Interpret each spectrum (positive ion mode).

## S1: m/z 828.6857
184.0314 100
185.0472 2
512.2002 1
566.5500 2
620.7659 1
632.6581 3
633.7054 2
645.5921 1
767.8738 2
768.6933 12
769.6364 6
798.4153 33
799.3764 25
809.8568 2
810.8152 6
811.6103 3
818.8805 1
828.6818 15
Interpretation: C48H95NO7P+; most likely C48H94NO7P as [M+H]+. No structure assigned. A better scan would help confirm this. Eluted at 1449 s.

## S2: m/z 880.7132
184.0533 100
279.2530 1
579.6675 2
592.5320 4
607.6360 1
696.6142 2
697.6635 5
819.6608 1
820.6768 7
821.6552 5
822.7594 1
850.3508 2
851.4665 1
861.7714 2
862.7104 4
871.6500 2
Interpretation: Tentative composition C52H99NO7P+. A better scan would help confirm this. Eluted at 1455 s.
Assigned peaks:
  m/z 592.5320 C37H70NO4+
  m/z 862.7104 C52H97NO6P+

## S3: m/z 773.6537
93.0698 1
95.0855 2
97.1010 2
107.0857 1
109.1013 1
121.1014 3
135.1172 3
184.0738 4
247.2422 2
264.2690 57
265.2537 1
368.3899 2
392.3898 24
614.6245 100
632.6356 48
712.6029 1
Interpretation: Probably PE-Cer 42:1;O2, C44H89N2O6P, as [M+H]+. Eluted at 1458 s.
Assigned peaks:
  m/z 184.0738 C5H15NO4P+
  m/z 264.2690 C18H34N+
  m/z 392.3898 C26H50NO+
  m/z 614.6245 C42H80NO+
  m/z 632.6356 C42H82NO2+

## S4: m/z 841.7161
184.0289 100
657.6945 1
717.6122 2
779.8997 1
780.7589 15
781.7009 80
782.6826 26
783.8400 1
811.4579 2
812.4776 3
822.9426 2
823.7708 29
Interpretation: Probably SM 44:2;O2, C49H97N2O6P, as [M+H]+. A better scan would help confirm this. Eluted at 1459 s.
Assigned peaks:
  m/z 184.0289 C8H9O3P+•
  m/z 782.6826 C47H93NO5P+

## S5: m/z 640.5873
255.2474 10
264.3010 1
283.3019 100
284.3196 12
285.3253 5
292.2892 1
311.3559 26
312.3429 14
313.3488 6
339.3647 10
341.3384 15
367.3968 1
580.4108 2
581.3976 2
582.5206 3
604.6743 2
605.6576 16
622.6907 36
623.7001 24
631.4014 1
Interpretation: Tentative composition C39H78NO5+. Eluted at 1460 s.

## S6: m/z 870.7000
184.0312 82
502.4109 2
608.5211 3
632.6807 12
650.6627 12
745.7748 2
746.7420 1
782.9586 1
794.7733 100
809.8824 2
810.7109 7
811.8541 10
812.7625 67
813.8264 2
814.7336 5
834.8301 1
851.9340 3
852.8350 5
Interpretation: Tentative composition C50H97NO8P+. A better scan would help confirm this. Eluted at 1463 s.

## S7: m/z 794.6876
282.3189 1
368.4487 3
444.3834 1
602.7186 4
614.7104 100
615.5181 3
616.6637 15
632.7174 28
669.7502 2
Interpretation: Ion formula C48H92NO7+; adduct and structure open. A better scan would help confirm this. Much of the strong signal is not assigned to this ion. Eluted at 1464 s.

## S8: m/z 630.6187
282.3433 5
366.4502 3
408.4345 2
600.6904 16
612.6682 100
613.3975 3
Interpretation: Reads as inorganic or metal-containing ion. Eluted at 1465 s.

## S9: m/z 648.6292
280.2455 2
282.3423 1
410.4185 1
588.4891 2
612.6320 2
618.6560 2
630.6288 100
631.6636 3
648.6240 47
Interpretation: Tentative composition C42H82NO3+. Much of the strong signal is not assigned to this ion. Eluted at 1467 s.

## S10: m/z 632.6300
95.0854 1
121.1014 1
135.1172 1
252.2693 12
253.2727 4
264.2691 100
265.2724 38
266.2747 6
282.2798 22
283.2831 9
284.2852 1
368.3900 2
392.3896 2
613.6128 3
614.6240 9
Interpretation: Probably Cer 42:1;O2, C42H83NO3, as [M+H-H2O]+. Eluted at 1467 s.
Assigned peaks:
  m/z 252.2693 C17H34N+
  m/z 264.2691 C18H34N+
  m/z 282.2798 C18H36NO+
  m/z 614.6240 C42H80NO+

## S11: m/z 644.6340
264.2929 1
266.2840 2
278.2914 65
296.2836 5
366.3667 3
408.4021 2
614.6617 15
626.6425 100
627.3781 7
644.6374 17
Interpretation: Ion formula C43H82NO2+; adduct and structure open. A better scan would help confirm this. Much of the strong signal is not assigned to this ion. Eluted at 1483 s.

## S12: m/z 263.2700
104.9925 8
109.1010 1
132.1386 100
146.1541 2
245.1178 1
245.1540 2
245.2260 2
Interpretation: Tentative composition C14H35N2O2+. Eluted at 1483 s.
Assigned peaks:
  m/z 132.1386 C7H18NO+

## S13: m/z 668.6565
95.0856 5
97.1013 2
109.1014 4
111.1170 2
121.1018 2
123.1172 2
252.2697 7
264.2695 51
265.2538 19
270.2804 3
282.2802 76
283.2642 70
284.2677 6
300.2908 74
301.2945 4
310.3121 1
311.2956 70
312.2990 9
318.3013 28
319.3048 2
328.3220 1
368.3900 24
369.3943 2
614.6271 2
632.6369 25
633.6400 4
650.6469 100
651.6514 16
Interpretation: Probably Cer 42:0;O3, C42H85NO4, as [M+H]+. Eluted at 1490 s.
Assigned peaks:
  m/z 95.0856 C7H11+
  m/z 252.2697 C17H34N+
  m/z 264.2695 C18H34N+
  m/z 265.2538 C18H33O+
  m/z 282.2802 C18H36NO+
  m/z 283.2642 C18H35O2+
  m/z 300.2908 C18H38NO2+
  m/z 311.2956 C20H39O2+
  m/z 318.3013 C18H40NO3+
  m/z 368.3900 C24H50NO+
  m/z 632.6369 C42H82NO2+
  m/z 650.6469 C42H84NO3+

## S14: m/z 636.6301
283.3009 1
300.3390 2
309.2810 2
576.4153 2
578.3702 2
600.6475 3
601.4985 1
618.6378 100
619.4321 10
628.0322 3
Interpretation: Ion formula C41H82NO3+; adduct and structure open. A better scan would help confirm this. Much of the strong signal is not assigned to this ion. Eluted at 1494 s.

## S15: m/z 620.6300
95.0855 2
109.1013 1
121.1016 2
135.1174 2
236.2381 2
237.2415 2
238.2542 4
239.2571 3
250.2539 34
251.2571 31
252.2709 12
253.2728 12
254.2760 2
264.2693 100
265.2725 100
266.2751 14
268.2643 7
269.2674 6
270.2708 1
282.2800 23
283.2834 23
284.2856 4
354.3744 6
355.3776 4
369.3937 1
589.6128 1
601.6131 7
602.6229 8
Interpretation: Reads as inorganic or metal-containing ion. A better scan would help confirm this. Eluted at 1497 s.

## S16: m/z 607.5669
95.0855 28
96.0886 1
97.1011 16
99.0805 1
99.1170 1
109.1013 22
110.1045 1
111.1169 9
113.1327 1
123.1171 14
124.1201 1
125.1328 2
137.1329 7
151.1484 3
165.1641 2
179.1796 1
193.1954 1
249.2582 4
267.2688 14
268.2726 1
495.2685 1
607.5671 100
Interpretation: Ion formula C39H75O4+; adduct and structure open. Eluted at 1503 s.
Assigned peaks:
  m/z 95.0855 C7H11+
  m/z 97.1011 C7H13+
  m/z 109.1013 C8H13+
  m/z 111.1169 C8H15+
  m/z 123.1171 C9H15+
  m/z 125.1328 C9H17+
  m/z 137.1329 C10H17+
  m/z 151.1484 C11H19+
  m/z 165.1641 C12H21+
  m/z 179.1796 C13H23+
  m/z 249.2582 C18H33+
  m/z 267.2688 C18H35O+
  m/z 607.5671 C39H75O4+ (precursor)

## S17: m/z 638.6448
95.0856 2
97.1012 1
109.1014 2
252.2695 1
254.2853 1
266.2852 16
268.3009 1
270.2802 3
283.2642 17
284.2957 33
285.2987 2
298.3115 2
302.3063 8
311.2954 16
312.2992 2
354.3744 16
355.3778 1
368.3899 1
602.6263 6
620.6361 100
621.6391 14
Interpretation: Probably Cer 41:0;O2, C41H83NO3, as [M+H]+. Eluted at 1510 s.
Assigned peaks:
  m/z 266.2852 C18H36N+
  m/z 283.2642 C18H35O2+
  m/z 284.2957 C18H38NO+
  m/z 302.3063 C18H40NO2+
  m/z 311.2954 C20H39O2+
  m/z 354.3744 C23H48NO+
  m/z 602.6263 C41H80NO+
  m/z 620.6361 C41H82NO2+

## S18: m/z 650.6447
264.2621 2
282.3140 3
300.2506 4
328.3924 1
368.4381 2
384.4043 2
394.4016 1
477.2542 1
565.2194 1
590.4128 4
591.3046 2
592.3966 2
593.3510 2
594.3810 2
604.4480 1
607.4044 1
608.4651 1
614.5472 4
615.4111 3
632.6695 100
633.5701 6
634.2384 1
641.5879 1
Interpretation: Tentative composition C42H84NO3+. This ion alone may not settle the call. Eluted at 1512 s.

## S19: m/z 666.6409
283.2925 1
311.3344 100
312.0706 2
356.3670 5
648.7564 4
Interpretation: Tentative composition C42H84NO4+. Much of the strong signal is not assigned to this ion. Eluted at 1515 s.

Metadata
Species: Homo sapiens
MS platform: LTQ Velos ETD
Sample: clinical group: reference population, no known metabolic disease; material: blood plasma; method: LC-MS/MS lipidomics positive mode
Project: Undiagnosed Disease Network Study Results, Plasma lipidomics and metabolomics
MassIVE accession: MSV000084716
